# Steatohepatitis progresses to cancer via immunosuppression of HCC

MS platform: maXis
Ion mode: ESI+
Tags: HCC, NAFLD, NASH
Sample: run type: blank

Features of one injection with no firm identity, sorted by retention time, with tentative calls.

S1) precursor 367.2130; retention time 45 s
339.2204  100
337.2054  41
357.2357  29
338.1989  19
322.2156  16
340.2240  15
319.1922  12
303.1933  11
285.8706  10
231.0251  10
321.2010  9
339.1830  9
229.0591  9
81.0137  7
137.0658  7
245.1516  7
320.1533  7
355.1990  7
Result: Mass differences fit CO to 339.2204. Tentative formulas, best first: C21H27N4O2+, score 0.11.

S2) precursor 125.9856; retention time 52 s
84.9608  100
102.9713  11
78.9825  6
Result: Likely calcium adduct ion: CaC3H4NO2+. A better scan would help confirm this. Estimated probability 0.87.

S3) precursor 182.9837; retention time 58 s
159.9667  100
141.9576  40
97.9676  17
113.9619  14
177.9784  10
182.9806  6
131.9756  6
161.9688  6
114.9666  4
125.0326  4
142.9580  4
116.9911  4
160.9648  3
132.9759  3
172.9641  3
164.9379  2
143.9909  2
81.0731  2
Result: Likely inorganic or metal-containing ion. Estimated probability 0.80.

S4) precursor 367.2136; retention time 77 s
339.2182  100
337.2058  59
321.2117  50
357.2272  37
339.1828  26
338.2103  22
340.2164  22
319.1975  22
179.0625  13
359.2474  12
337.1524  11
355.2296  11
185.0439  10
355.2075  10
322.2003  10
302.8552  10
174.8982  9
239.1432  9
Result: Mass differences fit CO to 339.2182, C2H4 to 339.1828. Tentative formulas, best first: C20H32ClN2O2+, score 0.10.

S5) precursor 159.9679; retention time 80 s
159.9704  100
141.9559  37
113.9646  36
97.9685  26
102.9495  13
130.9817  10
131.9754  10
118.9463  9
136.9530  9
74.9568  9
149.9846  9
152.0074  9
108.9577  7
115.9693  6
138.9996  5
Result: Likely inorganic or metal-containing ion. A better scan would help confirm this. Estimated probability 0.75.

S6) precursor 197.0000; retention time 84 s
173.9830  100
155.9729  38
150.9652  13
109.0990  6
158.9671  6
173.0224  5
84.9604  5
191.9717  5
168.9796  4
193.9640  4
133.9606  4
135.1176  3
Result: Likely inorganic or metal-containing ion. Estimated probability 0.80.

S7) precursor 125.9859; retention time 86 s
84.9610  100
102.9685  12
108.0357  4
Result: Likely calcium adduct ion: CaC3H4NO2+. Estimated probability 0.89.

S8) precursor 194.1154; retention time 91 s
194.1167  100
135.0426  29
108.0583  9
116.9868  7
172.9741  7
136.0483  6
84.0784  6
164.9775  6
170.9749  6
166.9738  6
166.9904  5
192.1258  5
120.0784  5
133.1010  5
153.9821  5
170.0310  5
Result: Best ion formula, uncertain: C11H16NO2+. A better scan would help confirm this.

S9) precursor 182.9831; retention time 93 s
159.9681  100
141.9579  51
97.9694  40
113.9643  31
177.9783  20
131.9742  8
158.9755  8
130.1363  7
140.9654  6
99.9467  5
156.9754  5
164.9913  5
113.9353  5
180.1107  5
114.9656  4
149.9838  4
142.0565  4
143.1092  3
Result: Likely inorganic or metal-containing ion. Estimated probability 0.80.

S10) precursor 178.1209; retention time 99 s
178.1212  100 "C11H16NO+ (precursor)"
119.0480  22 "C8H7O+ (C3H9N lost)"
149.0130  5
140.1072  4 "C8H14NO+ (C3H2 lost)"
128.9483  3
168.0224  3
120.0796  2 "C8H10N+ (C3H6O lost)"
91.0439  2
167.0277  2
Result: The ion is C11H16NO+. A better scan would help confirm this. Estimated probability 0.95.
Candidates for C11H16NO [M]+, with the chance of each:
trimethyl(phenacyl)azanium, C[N+](C)(C)CC(=O)c1ccccc1, p=14%
trimethyl-(4-methylbenzoyl)azanium, Cc1ccc(C(=O)[N+](C)(C)C)cc1, p=9%
(2-formylphenyl)methyl-trimethylazanium, C[N+](C)(C)Cc1ccccc1C=O, p=8%
[(E)-2-(4-hydroxyphenyl)ethenyl]-trimethylazanium, C[N+](C)(C)C=Cc1ccc(O)cc1, p=4%
none of these, p=65%

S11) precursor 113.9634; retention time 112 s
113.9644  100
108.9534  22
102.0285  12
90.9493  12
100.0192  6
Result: Likely iron adduct ion: FeC2H4NO+. A better scan would help confirm this. Estimated probability 0.94.

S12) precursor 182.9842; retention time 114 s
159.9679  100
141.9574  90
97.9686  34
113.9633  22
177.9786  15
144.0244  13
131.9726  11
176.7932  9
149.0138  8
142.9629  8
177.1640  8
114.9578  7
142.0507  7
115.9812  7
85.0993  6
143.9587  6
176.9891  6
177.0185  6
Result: Likely inorganic or metal-containing ion. Estimated probability 0.80.

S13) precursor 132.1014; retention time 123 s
86.0975  100 "C5H12N+ (CH2O2 lost)"
132.1016  100 "C6H14NO2+ (precursor)"
113.9635  23
93.0210  10
126.9235  10
100.0244  9
84.9594  7
Result: Tentatively Leucine, CC(C)CC(N)C(=O)O or a related isomer (C6H13NO2, [M+H]+). Class: Carboxylic acids and derivatives. A better scan would help confirm this. Estimated probability 0.56.
Candidates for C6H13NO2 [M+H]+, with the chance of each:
Leucine, CC(C)CC(N)C(=O)O, p=56%
Isoleucine, CCC(C)C(N)C(=O)O, p=6%
none of these, p=38%

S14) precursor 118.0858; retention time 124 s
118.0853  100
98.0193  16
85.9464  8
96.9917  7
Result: Best ion formula, uncertain: C5H12NO2+. A better scan would help confirm this.

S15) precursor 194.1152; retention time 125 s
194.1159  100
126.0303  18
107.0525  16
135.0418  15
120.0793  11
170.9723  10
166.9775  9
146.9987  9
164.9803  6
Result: Best ion formula, uncertain: C11H16NO2+. A better scan would help confirm this.

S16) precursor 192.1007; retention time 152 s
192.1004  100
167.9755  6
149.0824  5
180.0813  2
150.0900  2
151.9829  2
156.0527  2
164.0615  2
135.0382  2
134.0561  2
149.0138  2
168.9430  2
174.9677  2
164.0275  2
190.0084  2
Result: Best ion formula, uncertain: C11H14NO2+. A better scan would help confirm this.

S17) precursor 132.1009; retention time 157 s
86.0969  100 "C5H12N+ (CH2O2 lost)"
132.1018  59 "C6H14NO2+ (precursor)"
107.0292  11
120.0271  9
113.9544  9
86.0573  7
87.0998  6
99.0031  6
121.9568  4
Result: Ion C6H14NO2+, likely [M+H]+ of C6H13NO2; structure open. A better scan would help confirm this. Estimated probability 0.91.
Candidates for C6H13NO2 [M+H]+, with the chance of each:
Isoleucine, CCC(C)C(N)C(=O)O, p=12%
Leucine, CC(C)CC(N)C(=O)O, p=4%
none of these, p=84%

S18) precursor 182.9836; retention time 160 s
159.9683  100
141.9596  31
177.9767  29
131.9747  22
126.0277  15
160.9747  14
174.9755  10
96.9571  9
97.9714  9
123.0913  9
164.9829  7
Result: Likely inorganic or metal-containing ion. Estimated probability 0.80.

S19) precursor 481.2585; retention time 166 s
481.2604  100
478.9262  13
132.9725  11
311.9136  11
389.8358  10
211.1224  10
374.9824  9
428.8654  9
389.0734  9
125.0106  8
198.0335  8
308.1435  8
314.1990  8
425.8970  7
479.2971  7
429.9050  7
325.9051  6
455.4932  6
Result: Best ion formula, uncertain: C21H38N4NaO7+. Another ion of the same compound would help confirm this.

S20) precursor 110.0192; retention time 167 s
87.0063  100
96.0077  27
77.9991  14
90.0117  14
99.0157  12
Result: Likely magnesium adduct ion: MgC2H7O2Na+. Estimated probability 0.81.

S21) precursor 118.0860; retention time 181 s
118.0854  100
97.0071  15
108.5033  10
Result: Best ion formula, uncertain: C5H12NO2+. A better scan would help confirm this.

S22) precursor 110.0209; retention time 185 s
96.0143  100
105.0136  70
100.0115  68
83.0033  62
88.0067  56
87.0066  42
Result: Likely magnesium adduct ion: MgC2H4N3O+. A better scan would help confirm this. Estimated probability 0.90.

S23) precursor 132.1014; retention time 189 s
86.0967  100 "C5H12N+ (CH2O2 lost)"
132.1021  90 "C6H14NO2+ (precursor)"
122.0247  18
113.9935  10
129.0077  10
120.0272  9
88.0144  8
129.0417  7
90.9028  6
105.0349  5
114.9213  5
Result: Ion C6H14NO2+, likely [M+H]+ of C6H13NO2; structure open. Class: Carboxylic acids and derivatives. A better scan would help confirm this. Estimated probability 0.87.
Candidates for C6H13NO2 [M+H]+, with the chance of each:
Leucine, CC(C)CC(N)C(=O)O, p=33%
none of these, p=67%

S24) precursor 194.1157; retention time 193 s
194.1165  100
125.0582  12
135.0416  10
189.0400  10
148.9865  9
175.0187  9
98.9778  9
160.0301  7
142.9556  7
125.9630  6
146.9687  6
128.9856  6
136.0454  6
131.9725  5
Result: Best ion formula, uncertain: C11H16NO2+. A better scan would help confirm this.

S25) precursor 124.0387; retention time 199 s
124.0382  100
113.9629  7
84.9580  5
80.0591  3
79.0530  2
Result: Best ion formula, uncertain: C6H6NO2+.
